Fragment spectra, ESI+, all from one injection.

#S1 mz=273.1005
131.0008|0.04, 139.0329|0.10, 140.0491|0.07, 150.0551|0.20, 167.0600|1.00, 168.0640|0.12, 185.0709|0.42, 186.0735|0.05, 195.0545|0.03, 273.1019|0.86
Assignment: Main product ions: 185.0709 C11H9N2O+, 167.0600 C11H7N2+. Tentatively phenyl(9H-pyrido[3,4-b]indol-1-yl)methanone, O=C(c1ccccc1)c1nccc2c1[nH]c1ccccc12 (C18H12N2O, [M+H]+). Confidence 0.70. tR 637 s.
Possible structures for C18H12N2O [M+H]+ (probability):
  phenyl(9H-pyrido[3,4-b]indol-1-yl)methanone, O=C(c1ccccc1)c1nccc2c1[nH]c1ccccc12: 0.70
  other: 0.30

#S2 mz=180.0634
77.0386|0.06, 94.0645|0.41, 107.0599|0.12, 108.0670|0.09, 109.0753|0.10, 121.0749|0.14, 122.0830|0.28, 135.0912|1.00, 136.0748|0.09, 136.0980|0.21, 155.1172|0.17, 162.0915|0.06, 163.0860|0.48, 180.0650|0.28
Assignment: Neutral losses: C3H2O3 to 94.0645. Assigned ions: 136.0748 C8H10NO+, 94.0645 C6H8N+, 77.0386 C6H5+. Ion formula C9H10NO3+; adduct and structure open. Much of the strong signal is not assigned to this ion. tR 174 s.

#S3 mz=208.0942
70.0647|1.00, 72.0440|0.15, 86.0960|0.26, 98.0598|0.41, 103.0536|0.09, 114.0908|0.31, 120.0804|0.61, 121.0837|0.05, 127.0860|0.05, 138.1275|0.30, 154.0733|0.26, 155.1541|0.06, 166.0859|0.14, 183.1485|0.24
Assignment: Neutral losses: C2H2O to 166.0859. Fragment formulas: 120.0804 C8H10N+, 98.0598 C5H8NO+, 72.0440 C3H6NO+, 70.0647 C4H8N+. Likely N-acetylphenylalanine, CC(=O)NC(Cc1ccccc1)C(=O)O (C11H13NO3, [M+H]+). Likely class: Carboxylic acids and derivatives. Confidence 0.75. tR 240 s.
Possible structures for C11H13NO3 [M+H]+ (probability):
  N-acetylphenylalanine, CC(=O)NC(Cc1ccccc1)C(=O)O: 0.75
  other: 0.25

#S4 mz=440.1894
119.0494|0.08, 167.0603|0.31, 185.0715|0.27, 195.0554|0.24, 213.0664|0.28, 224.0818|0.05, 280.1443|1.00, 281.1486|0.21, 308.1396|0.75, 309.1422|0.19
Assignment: Peaks explained: 308.1396 C18H18N3O2+, 280.1443 C17H18N3O+, 167.0603 C11H7N2+. C22H26N5O5+; most likely C22H25N5O5 as [M+H]+. No structure assigned. Confidence 0.78. tR 512 s.
Possible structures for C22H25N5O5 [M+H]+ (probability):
  CC(C)CC(NC(=O)c1cc2c(cn1)[nH]c1ccccc12)C(=O)NC(CC(N)=O)C(=O)O (in silico): 0.18
  other: 0.82

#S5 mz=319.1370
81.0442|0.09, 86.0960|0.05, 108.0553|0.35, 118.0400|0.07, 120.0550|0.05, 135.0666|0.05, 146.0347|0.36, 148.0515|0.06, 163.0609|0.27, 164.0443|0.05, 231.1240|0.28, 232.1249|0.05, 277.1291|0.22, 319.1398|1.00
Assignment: Neutral losses: C2H2O to 277.1291. Peaks explained: 277.1291 C13H17N4O3+, 231.1240 C12H15N4O+, 163.0609 C7H7N4O+, 146.0347 C7H4N3O+, 108.0553 C5H6N3+, 81.0442 C4H5N2+. C15H19N4O4+; most likely C15H18N4O4 as [M+H]+. No structure assigned. Confidence 0.85. tR 419 s.

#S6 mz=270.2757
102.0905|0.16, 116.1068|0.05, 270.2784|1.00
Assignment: Peaks explained: 116.1068 C6H14NO+, 102.0905 C5H12NO+. Ion formula C17H36NO+; adduct and structure open. Confidence 0.99. tR 896 s.
Possible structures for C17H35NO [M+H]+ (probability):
  Capsi-amide, CC(=O)NCCCCCCCCCCCCC(C)C: 0.10
  N-dodecylpentanamide, CCCCCCCCCCCCNC(=O)CCCC: 0.09
  other: 0.81

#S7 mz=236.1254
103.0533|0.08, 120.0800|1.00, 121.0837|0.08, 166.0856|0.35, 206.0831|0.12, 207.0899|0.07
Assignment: Peaks explained: 166.0856 C9H12NO2+, 120.0800 C8H10N+, 103.0533 C8H7+. Tentatively Phe-C4:0, CCCC(=O)NC(Cc1ccccc1)C(=O)O (C13H17NO3, [M+H]+). Likely class: Carboxylic acids and derivatives. Confidence 0.52. tR 343 s.
Possible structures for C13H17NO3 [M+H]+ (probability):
  Phe-C4:0, CCCC(=O)NC(Cc1ccccc1)C(=O)O: 0.52
  2-(2-methylpropanoylamino)-3-phenylpropanoic acid, CC(C)C(=O)NC(Cc1ccccc1)C(=O)O: 0.18
  other: 0.30

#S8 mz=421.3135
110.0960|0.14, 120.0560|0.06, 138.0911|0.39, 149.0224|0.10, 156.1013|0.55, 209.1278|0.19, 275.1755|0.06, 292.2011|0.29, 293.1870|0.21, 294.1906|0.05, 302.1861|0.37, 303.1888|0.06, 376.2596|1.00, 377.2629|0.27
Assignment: Neutral losses: C2H7N to 376.2596. Low-mass fragments fit 110.0960 C7H12N+. Formula candidates: C23H41N4O3+, score 0.33. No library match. tR 1108 s.

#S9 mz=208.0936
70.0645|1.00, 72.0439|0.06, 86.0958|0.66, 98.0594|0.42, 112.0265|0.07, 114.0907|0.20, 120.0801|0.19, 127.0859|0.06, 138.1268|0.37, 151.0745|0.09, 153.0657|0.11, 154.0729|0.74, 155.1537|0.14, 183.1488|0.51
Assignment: Low-mass fragments fit 153.0657 C7H9N2O2+, 86.0958 C5H12N+, 72.0439 C3H6NO+, 70.0645 C4H8N+. No confident formula. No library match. tR 184 s.

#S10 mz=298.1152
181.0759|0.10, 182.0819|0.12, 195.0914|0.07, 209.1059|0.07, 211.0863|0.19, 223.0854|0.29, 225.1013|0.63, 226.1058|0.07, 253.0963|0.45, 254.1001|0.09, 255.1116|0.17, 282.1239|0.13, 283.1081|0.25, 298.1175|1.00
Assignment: Neutral losses: HNCO to 255.1116, CH3NO to 253.0963, C2H5NO2 to 223.0854. C16H16N3O3+; most likely C16H15N3O3 as [M+H]+. No structure assigned. Confidence 0.88. tR 209 s.

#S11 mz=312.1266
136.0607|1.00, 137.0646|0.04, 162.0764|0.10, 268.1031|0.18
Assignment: Formula candidates: C11H22NO9+, score 0.82. Under C11H22NO9+: assigned ions: 268.1031 C9H18NO8+, 162.0764 C6H12NO4+. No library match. tR 69 s.

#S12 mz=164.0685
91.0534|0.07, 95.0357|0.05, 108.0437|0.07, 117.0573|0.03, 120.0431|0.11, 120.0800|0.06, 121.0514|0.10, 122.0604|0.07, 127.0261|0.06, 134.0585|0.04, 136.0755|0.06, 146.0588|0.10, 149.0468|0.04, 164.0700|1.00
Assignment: Neutral losses: H2O to 146.0588, CO to 136.0755, CH2O to 134.0585, CO2 to 120.0800. Peaks explained: 108.0437 C6H6NO+, 91.0534 C7H7+. Ion formula C9H10NO2+; adduct and structure open. Confidence 1.00. tR 179 s.

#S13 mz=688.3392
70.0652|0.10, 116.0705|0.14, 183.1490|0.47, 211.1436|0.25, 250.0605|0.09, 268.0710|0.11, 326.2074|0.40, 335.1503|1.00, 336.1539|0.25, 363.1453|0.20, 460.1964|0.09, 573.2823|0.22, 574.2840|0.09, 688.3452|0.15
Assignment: Low-mass fragments fit 116.0705 C5H10NO2+, 70.0652 C4H8N+. No confident formula. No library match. tR 545 s.

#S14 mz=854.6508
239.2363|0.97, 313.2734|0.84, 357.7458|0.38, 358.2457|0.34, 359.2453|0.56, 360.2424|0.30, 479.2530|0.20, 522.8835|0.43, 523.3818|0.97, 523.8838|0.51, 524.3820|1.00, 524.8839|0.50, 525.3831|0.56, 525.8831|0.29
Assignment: No confident formula. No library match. tR 883 s.

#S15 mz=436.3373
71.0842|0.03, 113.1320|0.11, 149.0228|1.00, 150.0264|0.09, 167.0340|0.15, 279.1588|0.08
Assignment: Peaks explained: 279.1588 C16H23O4+, 167.0340 C8H7O4+, 149.0228 C8H5O3+, 113.1320 C8H17+. C26H46NO4+; most likely C26H42O4 as [M+NH4]+. No structure assigned. Likely class: Benzene and substituted derivatives. Confidence 0.83. tR 1069 s.
Possible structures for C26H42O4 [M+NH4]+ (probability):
  Dinonyl phthalate, CCCCCCCCCOC(=O)c1ccccc1C(=O)OCCCCCCCCC: 0.10
  dinonan-2-yl benzene-1,3-dicarboxylate, CCCCCCCC(C)OC(=O)c1cccc(C(=O)OC(C)CCCCCCC)c1: 0.03
  Di(2,6-dimethyl-4-heptyl) phthalate, CC(C)CC(CC(C)C)OC(=O)c1ccccc1C(=O)OC(CC(C)C)CC(C)C: 0.03
  other: 0.84

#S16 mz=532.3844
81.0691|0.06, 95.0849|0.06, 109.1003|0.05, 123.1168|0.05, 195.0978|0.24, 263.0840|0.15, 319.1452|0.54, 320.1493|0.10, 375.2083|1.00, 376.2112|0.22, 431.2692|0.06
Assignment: Assigned ions: 375.2083 C22H32O3P+, 319.1452 C18H24O3P+, 81.0691 C6H9+. Tentatively Irgafos 38, CCOP(Oc1c(C)cc(C(C)(C)C)cc1C(C)(C)C)Oc1c(C)cc(C(C)(C)C)cc1C(C)(C)C (C32H51O3P, [M+NH4]+). Likely class: Benzene and substituted derivatives. Confidence 0.52. tR 1103 s.
Possible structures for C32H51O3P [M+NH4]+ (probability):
  Irgafos 38, CCOP(Oc1c(C)cc(C(C)(C)C)cc1C(C)(C)C)Oc1c(C)cc(C(C)(C)C)cc1C(C)(C)C: 0.52
  bis(2,6-ditert-butyl-4-methylphenyl) ethyl phosphite, CCOP(Oc1c(C(C)(C)C)cc(C)cc1C(C)(C)C)Oc1c(C(C)(C)C)cc(C)cc1C(C)(C)C: 0.21
  other: 0.27

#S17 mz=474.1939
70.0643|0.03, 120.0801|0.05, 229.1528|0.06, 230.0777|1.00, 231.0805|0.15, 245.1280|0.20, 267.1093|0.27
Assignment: No confident formula. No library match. tR 243 s.

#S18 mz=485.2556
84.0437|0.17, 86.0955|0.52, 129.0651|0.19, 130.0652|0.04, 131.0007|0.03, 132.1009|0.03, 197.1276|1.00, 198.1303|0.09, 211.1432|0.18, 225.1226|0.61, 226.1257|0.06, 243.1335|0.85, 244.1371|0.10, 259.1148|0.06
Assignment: Fragment formulas: 243.1335 C11H19N2O4+, 225.1226 C11H17N2O3+, 211.1432 C11H19N2O2+, 197.1276 C10H17N2O2+, 129.0651 C5H9N2O2+, 86.0955 C5H12N+. Tentative composition C22H37N4O8+. Confidence 0.90. tR 143 s.

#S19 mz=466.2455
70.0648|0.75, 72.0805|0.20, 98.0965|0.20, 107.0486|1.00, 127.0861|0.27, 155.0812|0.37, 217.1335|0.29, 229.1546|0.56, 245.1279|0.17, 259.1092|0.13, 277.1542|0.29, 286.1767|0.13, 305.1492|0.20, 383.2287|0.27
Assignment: Low-mass fragments fit 98.0965 C6H12N+, 72.0805 C4H10N+, 70.0648 C4H8N+. No confident formula. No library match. tR 506 s.

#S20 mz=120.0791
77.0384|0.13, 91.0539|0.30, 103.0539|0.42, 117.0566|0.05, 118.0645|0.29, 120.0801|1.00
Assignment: Neutral losses: NH3 to 103.0539. Tentative composition C8H10N+. May be an in-source fragment. Confidence 0.86. tR 275 s.

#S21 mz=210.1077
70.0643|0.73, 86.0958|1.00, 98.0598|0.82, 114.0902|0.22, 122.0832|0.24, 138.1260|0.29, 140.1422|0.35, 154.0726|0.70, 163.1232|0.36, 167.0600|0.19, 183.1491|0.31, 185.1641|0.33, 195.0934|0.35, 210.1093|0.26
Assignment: Low-mass fragments fit 86.0958 C5H12N+, 70.0643 C4H8N+. No confident formula. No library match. tR 268 s.

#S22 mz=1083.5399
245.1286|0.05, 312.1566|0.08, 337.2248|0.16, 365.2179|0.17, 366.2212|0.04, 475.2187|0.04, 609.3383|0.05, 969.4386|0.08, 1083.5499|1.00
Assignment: Fragments: 969.4386 C49H61N8O13+, 245.1286 C14H17N2O2+. Tentative composition C55H75N10O13+. Confidence 0.61. tR 496 s.

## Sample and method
Mass spectrometer: impact
This injection: medium: LB; treatment: untreated control; run type: medium control; extract: ethyl acetate; time: 48 h
Title: Burkholderia trimethoprim LB
